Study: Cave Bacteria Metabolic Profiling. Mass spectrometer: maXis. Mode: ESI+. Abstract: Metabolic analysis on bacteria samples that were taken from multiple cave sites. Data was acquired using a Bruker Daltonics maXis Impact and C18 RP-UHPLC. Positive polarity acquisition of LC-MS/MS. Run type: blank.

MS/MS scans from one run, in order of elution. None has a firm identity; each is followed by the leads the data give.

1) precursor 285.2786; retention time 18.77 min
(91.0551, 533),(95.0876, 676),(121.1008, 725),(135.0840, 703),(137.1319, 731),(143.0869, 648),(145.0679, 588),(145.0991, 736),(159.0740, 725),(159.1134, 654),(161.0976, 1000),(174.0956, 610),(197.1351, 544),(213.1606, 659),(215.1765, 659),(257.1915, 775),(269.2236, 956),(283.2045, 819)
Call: Ion formula probably C18H37O2+. A better scan would help confirm this. Much of the strong signal is not assigned to this ion.

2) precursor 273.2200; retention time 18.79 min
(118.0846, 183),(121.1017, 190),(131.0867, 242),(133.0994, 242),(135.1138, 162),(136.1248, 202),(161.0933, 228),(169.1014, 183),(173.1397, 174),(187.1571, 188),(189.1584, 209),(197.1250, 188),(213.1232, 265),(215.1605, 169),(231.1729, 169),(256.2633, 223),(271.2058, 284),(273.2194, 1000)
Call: Ion formula probably C19H29O+. Much of the strong signal is not assigned to this ion.

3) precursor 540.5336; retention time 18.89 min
(111.0808, 105) (C7H11O+),(232.1039, 109),(250.1829, 108),(256.2636, 866) (C16H34NO+),(257.2655, 168),(261.2245, 132) (C18H29O+),(283.2629, 279) (C18H35O2+),(284.2923, 508) (C18H38NO+),(285.2984, 139),(303.3122, 160),(311.2953, 619) (C20H39O2+),(312.2927, 234) (C19H38NO2+),(328.2292, 114),(353.2618, 160),(384.4077, 134),(394.0745, 106),(493.3255, 106),(540.5359, 1000) (C34H70NO3+ precursor)
Call: Ion formula probably C34H70NO3+. (p = 0.51)

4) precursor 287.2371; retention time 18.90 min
(107.0841, 199) (C8H11+ (loss of C12H20O)),(109.1010, 177) (C8H13+ (loss of C12H18O)),(119.0842, 236) (C9H11+ (loss of C11H20O)),(133.1029, 219) (C10H13+ (loss of C10H18O)),(135.0822, 163) (C9H11O+ (loss of C11H20)),(135.1167, 169) (C10H15+ (loss of C10H16O)),(145.1001, 154) (C11H13+ (loss of C9H18O)),(147.1187, 194) (C11H15+ (loss of C9H16O)),(149.1307, 143) (C11H17+ (loss of C9H14O)),(159.1166, 194) (C12H15+ (loss of C8H16O)),(161.0949, 269) (C11H13O+ (loss of C9H18)),(171.1162, 189) (C13H15+ (loss of C7H16O)),(185.1332, 212) (C14H17+ (loss of C6H14O)),(187.1476, 194) (C14H19+ (loss of C6H12O)),(213.1631, 162) (C16H21+ (loss of C4H10O)),(269.2243, 200) (C20H29+ (loss of H2O)),(285.2203, 676),(287.2361, 1000) (C20H31O+ precursor)
Call: Ion formula C20H31O+; adduct and structure open. (p = 1.00)

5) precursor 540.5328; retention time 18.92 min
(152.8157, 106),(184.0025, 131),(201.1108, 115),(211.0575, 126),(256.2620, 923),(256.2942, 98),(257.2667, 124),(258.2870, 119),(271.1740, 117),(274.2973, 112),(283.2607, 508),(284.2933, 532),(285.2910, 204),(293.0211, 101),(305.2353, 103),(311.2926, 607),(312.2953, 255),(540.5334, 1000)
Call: Candidate ion formulas, none certain: C34H70NO3+ (score 0.41, explains 44%).

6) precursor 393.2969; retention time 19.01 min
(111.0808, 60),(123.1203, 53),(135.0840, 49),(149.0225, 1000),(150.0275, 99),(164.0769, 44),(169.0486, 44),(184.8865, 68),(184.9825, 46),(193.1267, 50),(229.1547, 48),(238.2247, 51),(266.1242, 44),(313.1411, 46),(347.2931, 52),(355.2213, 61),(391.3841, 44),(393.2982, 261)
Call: Ion formula probably C22H42NaO4+. A better scan would help confirm this.
